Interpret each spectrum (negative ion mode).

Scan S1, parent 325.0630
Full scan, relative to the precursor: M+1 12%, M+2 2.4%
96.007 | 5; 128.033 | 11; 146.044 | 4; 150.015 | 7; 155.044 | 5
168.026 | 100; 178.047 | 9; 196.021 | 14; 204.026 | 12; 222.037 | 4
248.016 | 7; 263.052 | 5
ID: The ion is C11H14N2NaO8-. This ion alone may not settle the call. Retention time: 602 s. CE 35.

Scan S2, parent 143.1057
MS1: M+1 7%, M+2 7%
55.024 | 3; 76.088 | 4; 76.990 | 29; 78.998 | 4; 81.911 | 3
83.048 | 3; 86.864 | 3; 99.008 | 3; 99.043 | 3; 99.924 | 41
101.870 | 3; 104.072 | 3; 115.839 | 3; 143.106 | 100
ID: Fragments with one fitting formula: 76.088 C2H10N3-. Retention time: 925 s. CE 35.

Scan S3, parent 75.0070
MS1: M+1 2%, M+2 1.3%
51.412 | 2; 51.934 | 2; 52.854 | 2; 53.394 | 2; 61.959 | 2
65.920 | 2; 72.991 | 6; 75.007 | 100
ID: Likely inorganic or metal-containing ion. Retention time: 981 s. CE 35.

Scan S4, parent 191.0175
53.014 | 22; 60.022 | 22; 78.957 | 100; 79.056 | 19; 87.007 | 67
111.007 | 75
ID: [M-H]- of C6H8O7; best candidate, uncertain: Citric acid, O=C(O)CC(O)(CC(=O)O)C(=O)O. Much of the strong signal is not assigned to this ion. Retention time: 1180 s. CE 35.

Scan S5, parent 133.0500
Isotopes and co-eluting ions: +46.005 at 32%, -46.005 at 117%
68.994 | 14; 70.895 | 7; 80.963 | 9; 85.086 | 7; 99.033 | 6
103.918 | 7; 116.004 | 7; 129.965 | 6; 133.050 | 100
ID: Tentative composition C5H9O4-. Retention time: 1391 s. CE 35.

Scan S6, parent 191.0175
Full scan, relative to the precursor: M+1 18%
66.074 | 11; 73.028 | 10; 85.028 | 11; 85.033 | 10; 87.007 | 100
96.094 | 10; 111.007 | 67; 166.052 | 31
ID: The ion is C6H7O7-. This scan alone may not settle the call. Much of the strong signal is not assigned to this ion. Retention time: 1394 s. CE 35.

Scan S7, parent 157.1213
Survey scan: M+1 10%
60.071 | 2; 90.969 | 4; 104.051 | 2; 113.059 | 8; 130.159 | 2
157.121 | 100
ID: No confident match or formula. Retention time: 1423 s. CE 35.

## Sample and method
Sample origin: Mus musculus
MS platform: Thermo Q Exactive Orbitrap
Preparation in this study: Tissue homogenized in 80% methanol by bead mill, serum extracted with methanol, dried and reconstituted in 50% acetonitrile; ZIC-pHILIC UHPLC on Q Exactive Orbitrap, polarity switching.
Genotype: wild type dam
Treatment: 13C-glucose infusion of dam for 3 hours
Material: fetal brain
Health: normal pregnancy (euglycemic)
Time: embryonic day 18
Title: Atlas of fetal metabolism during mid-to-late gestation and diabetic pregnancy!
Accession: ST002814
